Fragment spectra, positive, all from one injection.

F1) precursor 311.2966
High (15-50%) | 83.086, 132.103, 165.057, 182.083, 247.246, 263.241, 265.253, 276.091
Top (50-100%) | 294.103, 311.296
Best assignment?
Ion formula C20H39O2+; adduct and structure open. A better scan would help confirm this. Some main peaks are unassigned, so the spectrum may be mixed. Eluted at 0.4 min.

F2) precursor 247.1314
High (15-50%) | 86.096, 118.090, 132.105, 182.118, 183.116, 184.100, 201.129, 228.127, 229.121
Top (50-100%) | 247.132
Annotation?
Ion formula probably C10H19N2O5+. Eluted at 0.5 min.

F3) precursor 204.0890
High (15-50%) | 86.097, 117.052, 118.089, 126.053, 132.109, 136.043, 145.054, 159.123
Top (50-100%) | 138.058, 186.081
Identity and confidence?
Ion formula C8H14NO5+; adduct and structure open. A better scan would help confirm this. Eluted at 0.5 min.

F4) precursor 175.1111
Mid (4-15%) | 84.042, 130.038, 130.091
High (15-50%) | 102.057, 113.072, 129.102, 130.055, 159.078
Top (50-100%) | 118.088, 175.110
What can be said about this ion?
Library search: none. Formula: undetermined. Mass differences fit CH3NO to 130.091. Small ions: 118.088 C5H12NO2+, 102.057 C4H8NO2+. Eluted at 0.5 min.

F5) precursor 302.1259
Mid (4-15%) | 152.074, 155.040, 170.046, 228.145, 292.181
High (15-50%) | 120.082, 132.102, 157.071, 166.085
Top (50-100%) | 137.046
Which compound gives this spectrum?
Ion formula probably C14H16N5O3+. Estimated probability 0.55. Eluted at 0.5 min.
Peak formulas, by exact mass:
  137.046 C5H5N4O+
  120.082 C8H10N+
Ranked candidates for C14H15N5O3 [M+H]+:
  CCOc1ccccc1NC(=O)C1CC(=O)n2ncnc2N1 (0.32)
  O=C1N2C(Oc3nccc4ncnn34)CCC2OC12CCC2 (0.05)
  not listed (0.63)

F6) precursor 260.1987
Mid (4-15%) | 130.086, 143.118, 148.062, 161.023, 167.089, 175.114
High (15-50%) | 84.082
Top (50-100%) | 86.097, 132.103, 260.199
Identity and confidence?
Ion formula probably C12H26N3O3+. Class: Carboxylic acids and derivatives. Estimated probability 0.53. Eluted at 0.5 min.
Peak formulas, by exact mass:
  260.199 C12H26N3O3+ precursor
  143.118 C7H15N2O+
  132.103 C6H14NO2+
  130.086 C6H12NO2+
  86.097 C5H12N+
  84.082 C5H10N+

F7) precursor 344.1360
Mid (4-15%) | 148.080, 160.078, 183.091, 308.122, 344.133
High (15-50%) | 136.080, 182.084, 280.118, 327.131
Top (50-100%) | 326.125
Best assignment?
C15H22NO8+; most likely C15H21NO8 as [M+H]+. No structure assigned. Class: Carboxylic acids and derivatives. A better scan would help confirm this. Estimated probability 0.93. Eluted at 0.6 min.
Peak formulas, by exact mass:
  344.133 C15H22NO8+ precursor
  326.125 C15H20NO7+
  280.118 C14H18NO5+
  160.078 C10H10NO+
Ranked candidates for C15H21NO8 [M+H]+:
  N-(1-deoxy-fructopyranos-1-yl)-tyrosine betaine, O=C(O)C(Cc1ccc(O)cc1)NCC1(O)OCC(O)C(O)C1O (0.23)
  N-Fructosyl tyrosine, O=C(O)C(Cc1ccc(O)cc1)NCC1(O)OC(CO)C(O)C1O (0.15)
  not listed (0.62)

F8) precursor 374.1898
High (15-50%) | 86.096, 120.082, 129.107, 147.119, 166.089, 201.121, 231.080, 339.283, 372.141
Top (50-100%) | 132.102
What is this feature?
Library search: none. Formula: undetermined. Small ions: 86.096 C5H12N+. Eluted at 0.6 min.

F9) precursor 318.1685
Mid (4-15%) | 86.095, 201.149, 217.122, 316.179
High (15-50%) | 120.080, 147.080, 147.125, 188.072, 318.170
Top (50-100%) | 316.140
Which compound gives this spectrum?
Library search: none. Formula: undetermined. Small ions: 147.125 C5H15N4O+, 86.095 C5H12N+. Eluted at 0.6 min.

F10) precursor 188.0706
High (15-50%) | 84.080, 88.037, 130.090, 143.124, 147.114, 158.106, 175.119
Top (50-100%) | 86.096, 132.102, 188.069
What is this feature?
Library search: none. Formula: undetermined. Eluted at 0.7 min.

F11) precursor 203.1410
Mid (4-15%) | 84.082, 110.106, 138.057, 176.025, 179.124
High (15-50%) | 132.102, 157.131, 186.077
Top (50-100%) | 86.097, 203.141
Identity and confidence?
C9H19N2O3+; most likely C9H18N2O3 as [M+H]+. No structure assigned. Class: Carboxylic acids and derivatives. Estimated probability 0.82. Eluted at 0.7 min.
Peak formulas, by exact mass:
  203.141 C9H19N2O3+ precursor
  132.102 C6H14NO2+
  86.097 C5H12N+
  84.082 C5H10N+
Ranked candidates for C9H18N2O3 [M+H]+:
  Ala-Ile, CCC(C)C(NC(=O)C(C)N)C(=O)O (0.14)
  2-(3-aminopropanoylamino)-3-methylpentanoic acid, CCC(C)C(NC(=O)CCN)C(=O)O (0.11)
  Ala-Leu, CC(C)CC(NC(=O)C(C)N)C(=O)O (0.10)
  not listed (0.65)

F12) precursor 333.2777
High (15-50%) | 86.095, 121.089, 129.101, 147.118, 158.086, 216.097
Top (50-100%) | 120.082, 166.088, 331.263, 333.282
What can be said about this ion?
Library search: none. Candidate ion formulas, none certain: C17H37N2O4+, score 0.13. Small ions: 86.095 C5H12N+. Eluted at 0.7 min.

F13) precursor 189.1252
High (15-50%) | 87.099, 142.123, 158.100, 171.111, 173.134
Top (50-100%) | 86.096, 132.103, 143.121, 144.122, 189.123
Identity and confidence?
C8H17N2O3+; most likely C8H16N2O3 as [M+H]+. No structure assigned. Eluted at 0.8 min.

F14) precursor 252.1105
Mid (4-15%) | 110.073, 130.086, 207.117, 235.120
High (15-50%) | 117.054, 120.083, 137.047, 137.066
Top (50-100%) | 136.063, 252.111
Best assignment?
C10H14N5O3+; most likely C10H13N5O3 as [M+H]+. No structure assigned. Estimated probability 0.84. Eluted at 0.8 min.
Peak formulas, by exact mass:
  252.111 C10H14N5O3+ precursor
  137.047 C5H5N4O+
  136.063 C5H6N5+
  120.083 C8H10N+
  117.054 C5H9O3+
  110.073 C5H8N3+
Ranked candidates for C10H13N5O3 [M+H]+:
  cordycepin, Nc1ncnc2c1ncn2C1OC(CO)CC1O (0.10)
  not listed (0.90)

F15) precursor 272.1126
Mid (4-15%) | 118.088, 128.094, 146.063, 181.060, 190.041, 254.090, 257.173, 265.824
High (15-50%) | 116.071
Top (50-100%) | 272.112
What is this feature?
Ion formula C10H19NNaO6+; adduct and structure open. Another ion of the same compound would help confirm this. Eluted at 0.8 min.

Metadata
Species: Mus musculus
Instrument: maXis
Preparation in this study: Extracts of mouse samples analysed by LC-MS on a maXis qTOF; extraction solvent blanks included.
Run details: model: MUP-uPA; genotype: Cd8a knockout
Data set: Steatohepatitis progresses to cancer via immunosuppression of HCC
